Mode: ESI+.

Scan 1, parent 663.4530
439.2025	14	C26H32O4P+
495.2644	100	C30H40O4P+
551.3273	77	C34H48O4P+
607.3892	24	C38H56O4P+
663.4576	4	C42H64O4P+ precursor
Assignment: Likely Tris(2,4-di-tert-butylphenyl)phosphate, CC(C)(C)c1ccc(OP(=O)(Oc2ccc(C(C)(C)C)cc2C(C)(C)C)Oc2ccc(C(C)(C)C)cc2C(C)(C)C)c(C(C)(C)C)c1 (C42H63O4P, [M+H]+). (p = 0.80). Retention 5140 s.
Ranked candidates for C42H63O4P [M+H]+: Tris(2,4-di-tert-butylphenyl)phosphate, CC(C)(C)c1ccc(OP(=O)(Oc2ccc(C(C)(C)C)cc2C(C)(C)C)Oc2ccc(C(C)(C)C)cc2C(C)(C)C)c(C(C)(C)C)c1 0.80; tris(3,5-ditert-butylphenyl) phosphate, CC(C)(C)c1cc(OP(=O)(Oc2cc(C(C)(C)C)cc(C(C)(C)C)c2)Oc2cc(C(C)(C)C)cc(C(C)(C)C)c2)cc(C(C)(C)C)c1 0.04; other 0.16

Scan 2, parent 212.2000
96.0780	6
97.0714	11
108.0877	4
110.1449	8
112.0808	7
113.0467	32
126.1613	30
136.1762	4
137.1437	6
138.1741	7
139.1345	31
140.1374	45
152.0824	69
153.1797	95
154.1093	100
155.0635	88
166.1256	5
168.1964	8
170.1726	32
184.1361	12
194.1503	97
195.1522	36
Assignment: Tentative composition C13H26NO+. This scan alone may not settle the call. Some main peaks are unassigned, so the spectrum may be mixed. Retention 5112 s.

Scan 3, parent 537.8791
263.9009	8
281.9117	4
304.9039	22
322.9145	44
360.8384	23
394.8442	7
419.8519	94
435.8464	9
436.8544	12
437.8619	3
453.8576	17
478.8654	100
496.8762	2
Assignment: Likely inorganic or metal-containing ion. (p = 0.80). Retention 5153 s.

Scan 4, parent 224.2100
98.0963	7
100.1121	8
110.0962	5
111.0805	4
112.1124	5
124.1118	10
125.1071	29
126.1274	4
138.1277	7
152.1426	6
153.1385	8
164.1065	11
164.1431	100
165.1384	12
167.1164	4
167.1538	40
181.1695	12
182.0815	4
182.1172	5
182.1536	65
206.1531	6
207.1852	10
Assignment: Fragments with one fitting formula: 167.1538 C10H19N2+, 165.1384 C10H17N2+, 164.1431 C11H18N+, 153.1385 C9H17N2+, 152.1426 C10H18N+, 125.1071 C7H13N2+, 124.1118 C8H14N+, 100.1121 C6H14N+. Retention 5093 s.

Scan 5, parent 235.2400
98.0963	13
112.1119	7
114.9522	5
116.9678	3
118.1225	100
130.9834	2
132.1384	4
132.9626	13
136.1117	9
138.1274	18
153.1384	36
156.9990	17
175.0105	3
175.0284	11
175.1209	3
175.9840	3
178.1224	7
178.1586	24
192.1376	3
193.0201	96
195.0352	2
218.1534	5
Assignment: Possibly a dimer of the ion at 118.1225. Retention 5151 s.

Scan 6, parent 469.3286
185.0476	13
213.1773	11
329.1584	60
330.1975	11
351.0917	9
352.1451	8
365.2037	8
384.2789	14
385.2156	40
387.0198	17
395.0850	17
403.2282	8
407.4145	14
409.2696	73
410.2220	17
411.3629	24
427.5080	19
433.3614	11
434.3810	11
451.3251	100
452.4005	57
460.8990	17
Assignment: Tentative composition C28H46NaO4+. This ion alone may not settle the call. Retention 5098 s.

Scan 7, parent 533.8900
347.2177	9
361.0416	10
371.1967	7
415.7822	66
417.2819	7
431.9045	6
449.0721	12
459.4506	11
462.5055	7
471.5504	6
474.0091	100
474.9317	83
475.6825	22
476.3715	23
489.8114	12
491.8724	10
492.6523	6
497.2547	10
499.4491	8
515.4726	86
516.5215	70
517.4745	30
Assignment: Likely inorganic or metal-containing ion. This scan alone may not settle the call. (p = 0.78). Retention 5134 s.

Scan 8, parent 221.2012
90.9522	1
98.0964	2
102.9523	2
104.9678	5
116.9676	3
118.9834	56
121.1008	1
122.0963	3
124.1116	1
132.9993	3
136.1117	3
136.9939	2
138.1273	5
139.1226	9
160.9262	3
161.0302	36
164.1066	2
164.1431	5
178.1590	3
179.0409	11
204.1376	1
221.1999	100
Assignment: Fragments with one fitting formula: 164.1431 C11H18N+, 139.1226 C8H15N2+, 138.1273 C9H16N+, 136.1117 C9H14N+. Retention 5158 s.

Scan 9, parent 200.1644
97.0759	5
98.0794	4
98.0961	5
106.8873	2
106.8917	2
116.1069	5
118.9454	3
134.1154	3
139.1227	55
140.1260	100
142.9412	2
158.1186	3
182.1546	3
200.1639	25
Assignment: Tentative composition C11H22NO2+. This scan alone may not settle the call. Retention 5126 s.

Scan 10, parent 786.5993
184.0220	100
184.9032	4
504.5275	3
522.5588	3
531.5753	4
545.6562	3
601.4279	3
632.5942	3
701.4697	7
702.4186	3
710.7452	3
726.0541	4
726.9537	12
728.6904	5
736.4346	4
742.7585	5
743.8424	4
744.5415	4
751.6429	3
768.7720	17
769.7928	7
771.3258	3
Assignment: Tentative composition C44H85NO8P+. Retention 5168 s.

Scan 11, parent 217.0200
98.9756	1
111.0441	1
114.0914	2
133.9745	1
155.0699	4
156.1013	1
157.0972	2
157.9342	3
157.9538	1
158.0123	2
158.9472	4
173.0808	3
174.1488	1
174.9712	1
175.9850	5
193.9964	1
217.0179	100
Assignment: Unknown. Retention 5143 s.

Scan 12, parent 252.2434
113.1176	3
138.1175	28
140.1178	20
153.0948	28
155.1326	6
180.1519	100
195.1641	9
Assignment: Ion formula C15H30N3+; adduct and structure open. This scan alone may not settle the call. Some main peaks are unassigned, so the spectrum may be mixed. Retention 5091 s.

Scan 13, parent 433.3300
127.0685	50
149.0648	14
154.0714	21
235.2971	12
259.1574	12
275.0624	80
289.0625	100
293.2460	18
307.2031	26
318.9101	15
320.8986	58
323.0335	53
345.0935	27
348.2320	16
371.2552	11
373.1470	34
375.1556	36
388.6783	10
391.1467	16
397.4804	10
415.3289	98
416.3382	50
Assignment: Tentative composition C27H45O4+. Some main peaks are unassigned, so the spectrum may be mixed. Retention 5111 s.

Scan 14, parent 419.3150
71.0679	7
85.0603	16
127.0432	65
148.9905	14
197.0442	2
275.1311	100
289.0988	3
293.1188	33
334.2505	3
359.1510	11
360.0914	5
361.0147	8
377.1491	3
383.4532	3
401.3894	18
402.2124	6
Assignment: Tentative composition C26H43O4+. This scan alone may not settle the call. Some main peaks are unassigned, so the spectrum may be mixed. Retention 5097 s.

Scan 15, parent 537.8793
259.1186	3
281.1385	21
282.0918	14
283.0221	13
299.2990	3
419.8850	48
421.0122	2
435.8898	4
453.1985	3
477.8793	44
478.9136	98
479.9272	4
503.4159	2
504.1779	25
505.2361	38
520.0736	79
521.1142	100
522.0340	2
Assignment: Likely inorganic or metal-containing ion. This scan alone may not settle the call. (p = 0.78). Retention 5089 s.

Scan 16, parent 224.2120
98.0962	10	C6H12N+
100.1119	9	C6H14N+
110.0963	8	C7H12N+
111.0803	8
112.1121	4
122.0963	5	C8H12N+
124.1118	6	C8H14N+
125.1072	18	C7H13N2+
126.0910	4
135.1040	5
136.1120	3
138.1276	8	C9H16N+
164.1066	10
164.1431	100	C11H18N+
165.1382	11	C10H17N2+
167.1539	25	C10H19N2+
181.1694	9	C11H21N2+
182.1170	4
182.1536	71
206.1525	4
207.1485	6
207.1852	14	C13H23N2+
Assignment: C13H26N3+; most likely C13H25N3 as [M+H]+. No structure assigned. (p = 0.87). Retention 5157 s.
Ranked candidates for C13H25N3 [M+H]+: CC(C)C1N2CC3(C)CN1CC(C)(C2)C3N 0.11; other 0.89

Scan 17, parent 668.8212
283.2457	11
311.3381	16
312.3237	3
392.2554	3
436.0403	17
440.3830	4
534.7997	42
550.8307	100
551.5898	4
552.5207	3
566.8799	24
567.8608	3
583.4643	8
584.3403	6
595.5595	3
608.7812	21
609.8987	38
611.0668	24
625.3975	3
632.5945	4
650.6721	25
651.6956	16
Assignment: Likely inorganic or metal-containing ion. This scan alone may not settle the call. (p = 0.78). Retention 5128 s.

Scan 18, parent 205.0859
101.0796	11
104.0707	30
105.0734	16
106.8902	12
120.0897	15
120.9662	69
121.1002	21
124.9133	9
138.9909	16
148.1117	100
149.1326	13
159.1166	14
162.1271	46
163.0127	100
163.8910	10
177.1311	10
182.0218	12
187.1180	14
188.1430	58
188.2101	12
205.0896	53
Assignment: Not annotated. Retention 5155 s.

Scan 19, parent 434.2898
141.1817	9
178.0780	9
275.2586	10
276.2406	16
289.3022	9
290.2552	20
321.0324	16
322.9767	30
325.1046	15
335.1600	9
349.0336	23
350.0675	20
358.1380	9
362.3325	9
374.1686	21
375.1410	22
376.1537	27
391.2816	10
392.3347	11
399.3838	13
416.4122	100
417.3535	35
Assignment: Tentative composition C25H40NO5+. Some main peaks are unassigned, so the spectrum may be mixed. Retention 5108 s.

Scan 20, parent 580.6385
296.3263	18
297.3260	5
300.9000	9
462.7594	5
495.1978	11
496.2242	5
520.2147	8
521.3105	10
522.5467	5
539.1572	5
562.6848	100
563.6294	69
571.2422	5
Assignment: Tentative composition C39H82NO+. This scan alone may not settle the call. Retention 5102 s.

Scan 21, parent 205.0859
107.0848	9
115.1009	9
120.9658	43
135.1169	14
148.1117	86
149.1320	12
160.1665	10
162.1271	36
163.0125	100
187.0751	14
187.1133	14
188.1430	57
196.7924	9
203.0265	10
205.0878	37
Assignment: Tentative composition C12H13O3+. This spectrum alone may not be enough to confirm it. Retention 5089 s.

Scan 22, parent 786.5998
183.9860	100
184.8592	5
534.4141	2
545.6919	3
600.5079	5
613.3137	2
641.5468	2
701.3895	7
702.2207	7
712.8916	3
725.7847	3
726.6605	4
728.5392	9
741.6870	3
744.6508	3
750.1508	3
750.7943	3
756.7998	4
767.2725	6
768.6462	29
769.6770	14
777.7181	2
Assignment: Tentative composition C44H85NO8P+. Retention 5103 s.

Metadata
Organism or sample type: Homo sapiens
Instrument: LTQ Orbitrap Velos
Preparation in this study: MPLEx chloroform/methanol extraction; lipid (organic) phase analysed by LC-MS/MS on LTQ Orbitrap Velos, positive mode, HSS T3 column.
Study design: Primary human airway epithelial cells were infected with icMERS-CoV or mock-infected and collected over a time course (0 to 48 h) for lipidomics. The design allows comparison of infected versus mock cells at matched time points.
Sample metadata: time: 0 h; material: primary human airway epithelial cells; treatment: icMERS-CoV infection; method: lipidomics, positive mode, LTQ Orbitrap Velos, HSS T3 column; extract: MPLEx chloroform/methanol, organic phase
Title: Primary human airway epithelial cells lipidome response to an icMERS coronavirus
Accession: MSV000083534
